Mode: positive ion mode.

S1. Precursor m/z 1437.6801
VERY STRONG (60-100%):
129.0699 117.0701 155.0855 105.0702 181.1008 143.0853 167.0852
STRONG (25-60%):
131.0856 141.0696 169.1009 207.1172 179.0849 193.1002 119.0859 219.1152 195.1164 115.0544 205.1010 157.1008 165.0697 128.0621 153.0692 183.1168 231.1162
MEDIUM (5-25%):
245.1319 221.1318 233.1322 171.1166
Fragments with one fitting formula: 171.1166 C13H15+, 169.1009 C13H13+, 157.1008 C12H13+, 155.0855 C12H11+, 143.0853 C11H11+, 141.0696 C11H9+, 131.0856 C10H11+, 129.0699 C10H9+, 119.0859 C9H11+, 117.0701 C9H9+, 115.0544 C9H7+, 105.0702 C8H9+. Observed at 467 s.

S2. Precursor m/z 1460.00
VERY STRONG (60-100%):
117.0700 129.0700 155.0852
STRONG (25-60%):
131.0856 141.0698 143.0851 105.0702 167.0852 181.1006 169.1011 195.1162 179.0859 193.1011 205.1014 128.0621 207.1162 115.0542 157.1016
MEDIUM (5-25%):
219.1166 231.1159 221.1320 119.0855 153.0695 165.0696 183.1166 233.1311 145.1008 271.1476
Fragments with one fitting formula: 169.1011 C13H13+, 157.1016 C12H13+, 155.0852 C12H11+, 145.1008 C11H13+, 143.0851 C11H11+, 141.0698 C11H9+, 131.0856 C10H11+, 129.0700 C10H9+, 119.0855 C9H11+, 117.0700 C9H9+, 115.0542 C9H7+, 105.0702 C8H9+. Observed at 467 s.

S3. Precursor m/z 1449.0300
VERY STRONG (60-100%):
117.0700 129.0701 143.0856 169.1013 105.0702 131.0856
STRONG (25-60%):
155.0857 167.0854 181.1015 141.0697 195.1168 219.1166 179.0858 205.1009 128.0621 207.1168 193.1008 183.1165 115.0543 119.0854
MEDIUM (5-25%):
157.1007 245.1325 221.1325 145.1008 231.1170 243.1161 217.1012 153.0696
Fragments with one fitting formula: 169.1013 C13H13+, 157.1007 C12H13+, 155.0857 C12H11+, 145.1008 C11H13+, 143.0856 C11H11+, 141.0697 C11H9+, 131.0856 C10H11+, 129.0701 C10H9+, 119.0854 C9H11+, 117.0700 C9H9+, 115.0543 C9H7+, 105.0702 C8H9+. Observed at 468 s.

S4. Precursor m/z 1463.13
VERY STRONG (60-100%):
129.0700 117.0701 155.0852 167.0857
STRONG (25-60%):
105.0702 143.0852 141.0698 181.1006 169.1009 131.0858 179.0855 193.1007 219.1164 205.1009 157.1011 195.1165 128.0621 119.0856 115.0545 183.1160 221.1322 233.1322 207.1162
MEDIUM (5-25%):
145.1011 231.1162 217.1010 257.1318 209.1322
Fragments with one fitting formula: 169.1009 C13H13+, 157.1011 C12H13+, 155.0852 C12H11+, 145.1011 C11H13+, 143.0852 C11H11+, 141.0698 C11H9+, 131.0858 C10H11+, 129.0700 C10H9+, 119.0856 C9H11+, 117.0701 C9H9+, 115.0545 C9H7+, 105.0702 C8H9+. Observed at 468 s.

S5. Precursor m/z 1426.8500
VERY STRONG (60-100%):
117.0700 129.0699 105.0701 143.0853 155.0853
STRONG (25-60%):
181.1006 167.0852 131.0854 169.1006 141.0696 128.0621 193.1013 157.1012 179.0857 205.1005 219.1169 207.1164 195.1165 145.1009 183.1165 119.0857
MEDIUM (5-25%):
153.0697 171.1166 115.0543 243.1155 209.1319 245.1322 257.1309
Fragments with one fitting formula: 171.1166 C13H15+, 169.1006 C13H13+, 157.1012 C12H13+, 155.0853 C12H11+, 145.1009 C11H13+, 143.0853 C11H11+, 141.0696 C11H9+, 131.0854 C10H11+, 129.0699 C10H9+, 119.0857 C9H11+, 117.0700 C9H9+, 115.0543 C9H7+, 105.0701 C8H9+. Observed at 468 s.

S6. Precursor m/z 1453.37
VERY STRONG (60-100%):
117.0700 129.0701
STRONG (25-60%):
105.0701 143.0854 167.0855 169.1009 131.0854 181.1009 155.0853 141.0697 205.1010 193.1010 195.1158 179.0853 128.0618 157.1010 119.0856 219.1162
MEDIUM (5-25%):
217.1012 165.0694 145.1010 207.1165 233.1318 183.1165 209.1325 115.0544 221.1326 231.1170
Fragments with one fitting formula: 169.1009 C13H13+, 157.1010 C12H13+, 155.0853 C12H11+, 145.1010 C11H13+, 143.0854 C11H11+, 141.0697 C11H9+, 131.0854 C10H11+, 129.0701 C10H9+, 119.0856 C9H11+, 117.0700 C9H9+, 115.0544 C9H7+, 105.0701 C8H9+. Observed at 468 s.

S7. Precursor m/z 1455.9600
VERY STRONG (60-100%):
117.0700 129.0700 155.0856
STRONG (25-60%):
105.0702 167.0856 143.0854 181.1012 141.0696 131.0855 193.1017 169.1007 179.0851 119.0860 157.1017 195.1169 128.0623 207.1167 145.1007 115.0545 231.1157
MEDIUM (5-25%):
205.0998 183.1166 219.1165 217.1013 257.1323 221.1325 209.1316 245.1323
Fragments with one fitting formula: 169.1007 C13H13+, 157.1017 C12H13+, 155.0856 C12H11+, 145.1007 C11H13+, 143.0854 C11H11+, 141.0696 C11H9+, 131.0855 C10H11+, 129.0700 C10H9+, 119.0860 C9H11+, 117.0700 C9H9+, 115.0545 C9H7+, 105.0702 C8H9+. Observed at 468 s.

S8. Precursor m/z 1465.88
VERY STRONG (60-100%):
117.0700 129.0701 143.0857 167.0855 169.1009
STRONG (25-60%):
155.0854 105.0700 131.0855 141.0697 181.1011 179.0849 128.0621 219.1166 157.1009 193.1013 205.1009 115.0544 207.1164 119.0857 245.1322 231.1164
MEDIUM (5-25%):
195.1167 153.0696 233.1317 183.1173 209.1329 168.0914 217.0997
Fragments with one fitting formula: 169.1009 C13H13+, 157.1009 C12H13+, 155.0854 C12H11+, 143.0857 C11H11+, 141.0697 C11H9+, 131.0855 C10H11+, 129.0701 C10H9+, 119.0857 C9H11+, 117.0700 C9H9+, 115.0544 C9H7+, 105.0700 C8H9+. Observed at 470 s.

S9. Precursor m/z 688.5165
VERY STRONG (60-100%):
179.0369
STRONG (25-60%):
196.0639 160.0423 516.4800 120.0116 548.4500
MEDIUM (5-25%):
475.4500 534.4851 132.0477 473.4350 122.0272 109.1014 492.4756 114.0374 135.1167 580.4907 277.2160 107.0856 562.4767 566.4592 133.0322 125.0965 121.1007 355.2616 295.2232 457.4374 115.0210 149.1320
Fragments with one fitting formula: 149.1320 C11H17+, 135.1167 C10H15+, 125.0965 C8H13O+, 109.1014 C8H13+, 107.0856 C8H11+. Observed at 472 s.

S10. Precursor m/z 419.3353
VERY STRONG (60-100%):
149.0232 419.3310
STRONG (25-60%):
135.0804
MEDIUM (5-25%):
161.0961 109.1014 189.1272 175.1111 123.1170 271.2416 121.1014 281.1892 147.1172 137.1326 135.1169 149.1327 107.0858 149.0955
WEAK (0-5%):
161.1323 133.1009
Fragments with one fitting formula: 149.1327 C11H17+, 147.1172 C11H15+, 137.1326 C10H17+, 135.1169 C10H15+, 135.0804 C9H11O+, 123.1170 C9H15+, 109.1014 C8H13+, 107.0858 C8H11+. Observed at 475 s.

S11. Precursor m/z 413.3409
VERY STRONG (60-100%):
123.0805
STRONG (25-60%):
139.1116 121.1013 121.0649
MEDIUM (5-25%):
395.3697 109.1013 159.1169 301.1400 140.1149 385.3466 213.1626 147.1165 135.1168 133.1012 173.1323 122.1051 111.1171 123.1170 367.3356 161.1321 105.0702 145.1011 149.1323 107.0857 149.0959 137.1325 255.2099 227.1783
Fragments with one fitting formula: 173.1323 C13H17+, 161.1321 C12H17+, 159.1169 C12H15+, 149.1323 C11H17+, 149.0959 C10H13O+, 147.1165 C11H15+, 145.1011 C11H13+, 139.1116 C9H15O+, 137.1325 C10H17+, 135.1168 C10H15+, 133.1012 C10H13+, 123.1170 C9H15+, 123.0805 C8H11O+, 121.0649 C8H9O+, 111.1171 C8H15+, 109.1013 C8H13+, 107.0857 C8H11+, 105.0702 C8H9+. Observed at 480 s.

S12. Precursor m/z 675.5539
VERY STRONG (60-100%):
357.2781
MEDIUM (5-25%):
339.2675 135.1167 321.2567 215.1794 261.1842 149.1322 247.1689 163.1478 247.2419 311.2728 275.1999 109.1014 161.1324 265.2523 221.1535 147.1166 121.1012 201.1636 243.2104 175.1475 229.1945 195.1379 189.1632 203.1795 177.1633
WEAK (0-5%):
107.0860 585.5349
Fragments with one fitting formula: 163.1478 C12H19+, 161.1324 C12H17+, 149.1322 C11H17+, 147.1166 C11H15+, 135.1167 C10H15+, 109.1014 C8H13+. Observed at 488 s.

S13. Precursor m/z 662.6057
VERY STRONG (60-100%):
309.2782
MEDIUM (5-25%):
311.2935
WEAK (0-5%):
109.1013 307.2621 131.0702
No confident match or formula. Observed at 491 s.

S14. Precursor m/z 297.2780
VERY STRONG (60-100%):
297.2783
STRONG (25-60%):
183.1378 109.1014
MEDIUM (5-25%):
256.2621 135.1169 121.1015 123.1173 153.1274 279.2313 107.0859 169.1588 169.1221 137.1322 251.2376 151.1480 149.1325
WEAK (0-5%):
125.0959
Fragments with one fitting formula: 169.1588 C11H21O+, 169.1221 C10H17O2+, 153.1274 C10H17O+, 151.1480 C11H19+, 137.1322 C10H17+, 125.0959 C8H13O+, 123.1173 C9H15+, 109.1014 C8H13+. Observed at 496 s.

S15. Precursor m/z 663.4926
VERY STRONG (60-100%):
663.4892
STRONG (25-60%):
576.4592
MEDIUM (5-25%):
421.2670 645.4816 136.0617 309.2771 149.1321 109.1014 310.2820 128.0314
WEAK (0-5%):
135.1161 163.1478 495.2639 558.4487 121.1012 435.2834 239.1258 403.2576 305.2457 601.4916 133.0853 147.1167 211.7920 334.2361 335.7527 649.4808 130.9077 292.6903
Fragments with one fitting formula: 163.1478 C12H19+, 149.1321 C11H17+, 136.0617 C5H6N5+, 135.1161 C10H15+, 109.1014 C8H13+. Observed at 503 s.

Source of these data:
Listed for the study as a whole: Homo sapiens, Felis catus
Instrument: qExactive
Extract: 70% methanol swab extract
Method: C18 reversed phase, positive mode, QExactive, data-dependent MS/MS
Data set: Fermentation Festival Samples GNPS
